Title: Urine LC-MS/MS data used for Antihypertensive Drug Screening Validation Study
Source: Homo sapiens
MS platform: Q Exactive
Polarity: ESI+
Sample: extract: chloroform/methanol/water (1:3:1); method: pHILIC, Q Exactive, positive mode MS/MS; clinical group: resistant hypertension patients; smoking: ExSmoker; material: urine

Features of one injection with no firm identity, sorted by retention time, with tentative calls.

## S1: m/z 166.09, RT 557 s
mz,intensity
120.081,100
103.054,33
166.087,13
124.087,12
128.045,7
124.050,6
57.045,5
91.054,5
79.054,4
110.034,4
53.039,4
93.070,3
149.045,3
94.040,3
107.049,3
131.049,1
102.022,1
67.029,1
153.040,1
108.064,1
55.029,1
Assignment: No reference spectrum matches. Formula: undetermined.

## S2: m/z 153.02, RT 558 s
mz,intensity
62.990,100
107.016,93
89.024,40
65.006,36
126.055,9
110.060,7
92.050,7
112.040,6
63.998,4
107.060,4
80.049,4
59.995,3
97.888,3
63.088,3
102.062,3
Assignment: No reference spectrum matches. Formula: undetermined. Small ions: 92.050 C6H6N+, 89.024 C3H5O3+.

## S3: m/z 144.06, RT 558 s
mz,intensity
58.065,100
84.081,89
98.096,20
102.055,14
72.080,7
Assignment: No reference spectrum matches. Formula: undetermined. Small ions: 84.081 C5H10N+, 58.065 C3H8N+.

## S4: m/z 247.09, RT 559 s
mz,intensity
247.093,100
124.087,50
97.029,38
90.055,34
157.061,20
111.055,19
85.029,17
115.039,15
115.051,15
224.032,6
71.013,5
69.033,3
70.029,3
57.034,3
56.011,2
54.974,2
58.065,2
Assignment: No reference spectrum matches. Formula: undetermined. Small ions: 124.087 C6H10N3+, 111.055 C5H7N2O+, 90.055 C3H8NO2+, 70.029 C3H4NO+, 69.033 C4H5O+, 57.034 C3H5O+.

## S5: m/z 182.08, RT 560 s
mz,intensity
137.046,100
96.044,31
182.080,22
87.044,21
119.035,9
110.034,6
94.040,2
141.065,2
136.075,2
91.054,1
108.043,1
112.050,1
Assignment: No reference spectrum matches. Formula: undetermined. Small ions: 137.046 C5H5N4O+, 110.034 C4H4N3O+, 96.044 C5H6NO+, 87.044 C4H7O2+.

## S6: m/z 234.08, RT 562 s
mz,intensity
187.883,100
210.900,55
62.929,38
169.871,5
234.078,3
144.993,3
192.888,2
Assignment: Likely inorganic or metal-containing ion. Estimated probability 0.80.

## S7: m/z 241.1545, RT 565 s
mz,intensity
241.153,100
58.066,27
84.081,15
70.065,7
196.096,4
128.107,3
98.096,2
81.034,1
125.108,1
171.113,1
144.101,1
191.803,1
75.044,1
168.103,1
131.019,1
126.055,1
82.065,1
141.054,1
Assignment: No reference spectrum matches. Formula: undetermined. Small ions: 128.107 C7H14NO+, 98.096 C6H12N+, 84.081 C5H10N+, 70.065 C4H8N+, 58.066 C3H8N+.

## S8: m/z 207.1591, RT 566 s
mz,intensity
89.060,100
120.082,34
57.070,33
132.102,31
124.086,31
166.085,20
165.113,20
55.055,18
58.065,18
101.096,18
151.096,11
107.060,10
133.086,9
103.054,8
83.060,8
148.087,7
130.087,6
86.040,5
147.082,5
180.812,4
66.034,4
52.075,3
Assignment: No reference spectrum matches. Formula: undetermined. Small ions: 148.087 C8H10N3+, 133.086 C6H13O3+, 132.102 C6H14NO2+, 124.086 C6H10N3+, 107.060 C6H7N2+, 101.096 C6H13O+, 89.060 C4H9O2+, 83.060 C4H7N2+, 58.065 C3H8N+, 57.070 C4H9+.

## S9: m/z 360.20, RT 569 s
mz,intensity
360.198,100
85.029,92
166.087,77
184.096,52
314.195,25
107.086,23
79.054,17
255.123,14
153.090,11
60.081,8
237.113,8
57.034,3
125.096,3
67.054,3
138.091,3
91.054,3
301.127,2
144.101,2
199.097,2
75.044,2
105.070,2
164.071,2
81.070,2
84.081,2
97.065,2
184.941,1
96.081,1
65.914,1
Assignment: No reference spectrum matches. Formula: undetermined. Small ions: 107.086 C8H11+, 85.029 C4H5O2+, 79.054 C6H7+, 60.081 C3H10N+.

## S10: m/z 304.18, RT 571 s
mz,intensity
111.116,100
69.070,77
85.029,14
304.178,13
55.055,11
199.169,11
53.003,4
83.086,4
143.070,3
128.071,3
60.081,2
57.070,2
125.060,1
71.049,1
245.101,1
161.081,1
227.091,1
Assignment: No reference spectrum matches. Formula: undetermined. Small ions: 111.116 C8H15+, 85.029 C4H5O2+, 69.070 C5H9+, 55.055 C4H7+.

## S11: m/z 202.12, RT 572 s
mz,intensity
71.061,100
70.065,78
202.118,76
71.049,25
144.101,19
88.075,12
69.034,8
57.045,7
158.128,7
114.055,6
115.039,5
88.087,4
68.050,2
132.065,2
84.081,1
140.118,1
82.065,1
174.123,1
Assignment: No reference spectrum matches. Formula: undetermined. Small ions: 115.039 C5H7O3+, 114.055 C5H8NO2+, 88.075 C4H10NO+, 71.061 C3H7N2+, 71.049 C4H7O+, 70.065 C4H8N+, 69.034 C4H5O+, 57.045 C2H5N2+.

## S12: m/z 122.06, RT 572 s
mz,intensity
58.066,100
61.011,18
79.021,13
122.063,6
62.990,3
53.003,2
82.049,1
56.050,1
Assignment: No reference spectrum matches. Formula: undetermined. Small ions: 58.066 C3H8N+.

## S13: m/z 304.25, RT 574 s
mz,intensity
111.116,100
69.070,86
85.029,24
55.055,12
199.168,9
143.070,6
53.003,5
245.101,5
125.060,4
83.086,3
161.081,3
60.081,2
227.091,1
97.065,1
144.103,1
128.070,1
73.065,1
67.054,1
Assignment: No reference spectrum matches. Formula: undetermined. Small ions: 111.116 C8H15+, 85.029 C4H5O2+, 69.070 C5H9+, 55.055 C4H7+.

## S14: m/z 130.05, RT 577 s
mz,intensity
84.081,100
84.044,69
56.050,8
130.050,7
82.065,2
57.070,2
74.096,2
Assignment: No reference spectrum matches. Formula: undetermined. Small ions: 84.044 C4H6NO+, 56.050 C3H6N+.

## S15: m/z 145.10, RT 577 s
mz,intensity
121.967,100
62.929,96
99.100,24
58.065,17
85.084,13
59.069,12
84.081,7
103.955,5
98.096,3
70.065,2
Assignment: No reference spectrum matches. Formula: undetermined.

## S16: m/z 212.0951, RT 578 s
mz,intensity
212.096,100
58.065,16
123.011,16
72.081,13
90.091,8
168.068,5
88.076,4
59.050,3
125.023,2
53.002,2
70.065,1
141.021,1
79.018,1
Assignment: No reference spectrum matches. Formula: undetermined. Small ions: 90.091 C4H12NO+, 88.076 C4H10NO+, 72.081 C4H10N+, 70.065 C4H8N+, 59.050 C3H7O+, 58.065 C3H8N+.

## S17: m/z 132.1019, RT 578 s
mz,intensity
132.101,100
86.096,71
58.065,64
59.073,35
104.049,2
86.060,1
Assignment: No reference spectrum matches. Formula: undetermined. Small ions: 86.096 C5H12N+, 58.065 C3H8N+.

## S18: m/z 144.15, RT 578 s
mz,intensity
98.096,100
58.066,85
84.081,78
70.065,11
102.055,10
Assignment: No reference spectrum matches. Formula: undetermined. Small ions: 98.096 C6H12N+, 84.081 C5H10N+, 70.065 C4H8N+, 58.066 C3H8N+.

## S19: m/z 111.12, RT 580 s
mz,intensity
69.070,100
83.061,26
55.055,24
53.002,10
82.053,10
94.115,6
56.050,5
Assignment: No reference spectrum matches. Formula: undetermined.
